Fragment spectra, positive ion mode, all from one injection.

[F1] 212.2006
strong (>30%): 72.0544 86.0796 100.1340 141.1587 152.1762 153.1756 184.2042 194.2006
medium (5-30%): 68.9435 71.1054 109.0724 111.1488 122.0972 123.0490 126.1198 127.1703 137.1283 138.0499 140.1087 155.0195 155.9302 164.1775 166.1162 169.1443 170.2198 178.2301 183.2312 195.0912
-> Best ion formula, uncertain: C13H26NO+. Much of the strong signal is not assigned to this ion. Retention 76.0 min.

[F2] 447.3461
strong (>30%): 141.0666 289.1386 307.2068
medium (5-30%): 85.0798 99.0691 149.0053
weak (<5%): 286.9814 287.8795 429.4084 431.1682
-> Best ion formula, uncertain: C28H47O4+. This scan alone may not settle the call. Much of the strong signal is not assigned to this ion. Retention 75.4 min.

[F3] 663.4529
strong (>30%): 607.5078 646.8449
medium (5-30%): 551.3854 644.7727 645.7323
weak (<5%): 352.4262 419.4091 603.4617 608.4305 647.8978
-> The ion is C42H64O4P+. This scan alone may not settle the call. Retention 76.1 min.

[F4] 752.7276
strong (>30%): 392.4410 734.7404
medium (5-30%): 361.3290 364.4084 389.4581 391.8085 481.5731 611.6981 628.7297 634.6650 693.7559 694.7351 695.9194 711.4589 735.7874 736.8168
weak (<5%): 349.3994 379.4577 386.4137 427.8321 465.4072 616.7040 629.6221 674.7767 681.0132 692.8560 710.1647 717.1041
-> Best ion formula, uncertain: C51H94NO2+. Retention 76.1 min.

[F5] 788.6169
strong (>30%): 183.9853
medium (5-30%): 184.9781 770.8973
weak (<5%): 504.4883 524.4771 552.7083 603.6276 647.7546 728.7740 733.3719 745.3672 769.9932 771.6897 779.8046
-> Best ion formula, uncertain: C44H87NO8P+. Much of the strong signal is not assigned to this ion. Retention 75.4 min.

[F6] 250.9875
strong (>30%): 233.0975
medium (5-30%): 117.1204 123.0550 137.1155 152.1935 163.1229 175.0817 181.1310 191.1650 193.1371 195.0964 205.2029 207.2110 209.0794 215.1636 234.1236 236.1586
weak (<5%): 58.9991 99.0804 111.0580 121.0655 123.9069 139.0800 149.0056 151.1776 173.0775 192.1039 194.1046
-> Reads as inorganic or metal-containing ion. This scan alone may not settle the call. (p = 0.78). Retention 75.5 min.

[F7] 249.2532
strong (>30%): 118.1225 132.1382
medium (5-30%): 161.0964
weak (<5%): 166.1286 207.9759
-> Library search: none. No confident formula. Small ions: 132.1382 C7H18NO+, 118.1225 C6H16NO+. Retention 76.7 min.

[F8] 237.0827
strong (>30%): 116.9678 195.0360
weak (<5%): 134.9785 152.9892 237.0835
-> Likely calcium adduct ion: CaC8H21O3S+. (p = 0.93). Retention 76.0 min.

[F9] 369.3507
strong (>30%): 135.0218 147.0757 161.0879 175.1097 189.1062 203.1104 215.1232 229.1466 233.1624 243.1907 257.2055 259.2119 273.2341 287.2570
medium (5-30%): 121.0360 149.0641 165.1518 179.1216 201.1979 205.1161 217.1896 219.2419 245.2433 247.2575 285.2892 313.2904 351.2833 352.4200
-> The ion is C27H45+. This scan alone may not settle the call. Much of the strong signal is not assigned to this ion. Retention 75.8 min.

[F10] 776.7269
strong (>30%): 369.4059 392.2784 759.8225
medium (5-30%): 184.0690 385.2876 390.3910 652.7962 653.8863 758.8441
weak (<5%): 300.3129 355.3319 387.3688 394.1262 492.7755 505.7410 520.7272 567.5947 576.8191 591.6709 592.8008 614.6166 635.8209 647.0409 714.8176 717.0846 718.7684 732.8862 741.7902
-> Best ion formula, uncertain: C53H94NO2+. This scan alone may not settle the call. Retention 75.3 min.

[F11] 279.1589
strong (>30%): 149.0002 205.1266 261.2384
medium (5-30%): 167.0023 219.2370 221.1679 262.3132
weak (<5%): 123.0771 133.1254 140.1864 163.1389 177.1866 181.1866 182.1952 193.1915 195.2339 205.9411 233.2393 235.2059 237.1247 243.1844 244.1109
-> The ion is C16H23O4+. This scan alone may not settle the call. Much of the strong signal is not assigned to this ion. Retention 76.2 min.

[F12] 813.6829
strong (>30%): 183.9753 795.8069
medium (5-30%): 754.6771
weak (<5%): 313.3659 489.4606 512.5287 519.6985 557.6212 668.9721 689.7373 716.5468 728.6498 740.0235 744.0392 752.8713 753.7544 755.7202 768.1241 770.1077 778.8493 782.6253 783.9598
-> The ion is C47H94N2O6P+. This scan alone may not settle the call. Retention 76.2 min.

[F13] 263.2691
strong (>30%): 132.1382 [C7H18NO+ loss of C7H17NO]
medium (5-30%): 222.9768
weak (<5%): 146.1539 205.9743 220.9747 245.0968
-> Best ion formula, uncertain: C14H35N2O2+. (p = 0.81). Retention 76.1 min.

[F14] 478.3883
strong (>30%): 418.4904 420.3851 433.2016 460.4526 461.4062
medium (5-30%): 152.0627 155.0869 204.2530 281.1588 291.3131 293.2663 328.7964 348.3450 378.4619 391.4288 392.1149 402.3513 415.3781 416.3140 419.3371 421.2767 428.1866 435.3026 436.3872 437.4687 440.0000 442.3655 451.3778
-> The ion is C29H52NO4+. This scan alone may not settle the call. Much of the strong signal is not assigned to this ion. Retention 76.2 min.

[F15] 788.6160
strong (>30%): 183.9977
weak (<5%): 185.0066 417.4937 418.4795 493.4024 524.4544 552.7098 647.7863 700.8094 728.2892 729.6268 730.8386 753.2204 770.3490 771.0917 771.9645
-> Best ion formula, uncertain: C44H87NO8P+. Much of the strong signal is not assigned to this ion. Retention 76.8 min.

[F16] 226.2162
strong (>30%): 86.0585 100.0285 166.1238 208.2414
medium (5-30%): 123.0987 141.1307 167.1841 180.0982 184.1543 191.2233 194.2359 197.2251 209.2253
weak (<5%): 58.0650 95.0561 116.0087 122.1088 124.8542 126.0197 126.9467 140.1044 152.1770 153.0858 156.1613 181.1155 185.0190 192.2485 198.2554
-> The ion is C14H28NO+. This scan alone may not settle the call. Much of the strong signal is not assigned to this ion. Retention 76.0 min.

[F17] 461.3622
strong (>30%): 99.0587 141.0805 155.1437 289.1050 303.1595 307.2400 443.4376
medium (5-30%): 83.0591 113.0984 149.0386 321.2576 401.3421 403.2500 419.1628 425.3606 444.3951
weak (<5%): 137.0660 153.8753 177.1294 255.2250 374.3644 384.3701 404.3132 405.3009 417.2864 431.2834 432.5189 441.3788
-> The ion is C29H49O4+. This scan alone may not settle the call. Much of the strong signal is not assigned to this ion. Retention 75.6 min.

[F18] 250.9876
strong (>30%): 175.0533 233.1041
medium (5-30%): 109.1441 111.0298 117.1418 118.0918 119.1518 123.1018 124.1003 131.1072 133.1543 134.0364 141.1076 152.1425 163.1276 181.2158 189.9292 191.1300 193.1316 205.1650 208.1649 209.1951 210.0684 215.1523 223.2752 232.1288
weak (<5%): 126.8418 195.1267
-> Reads as inorganic or metal-containing ion. This scan alone may not settle the call. (p = 0.78). Retention 76.6 min.

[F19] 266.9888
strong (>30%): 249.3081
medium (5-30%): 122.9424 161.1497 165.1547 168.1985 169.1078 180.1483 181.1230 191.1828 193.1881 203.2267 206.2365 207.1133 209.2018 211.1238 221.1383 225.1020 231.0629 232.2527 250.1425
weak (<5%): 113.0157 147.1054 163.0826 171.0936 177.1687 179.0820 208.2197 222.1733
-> Reads as inorganic or metal-containing ion. This scan alone may not settle the call. (p = 0.78). Retention 75.8 min.

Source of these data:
Species: Homo sapiens
Mass spectrometer: LTQ Orbitrap Velos
Material: primary lung fibroblasts
Time: 0 h
Method: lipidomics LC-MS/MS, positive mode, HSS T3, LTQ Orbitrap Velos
Treatment: mock infection (no virus)
Project: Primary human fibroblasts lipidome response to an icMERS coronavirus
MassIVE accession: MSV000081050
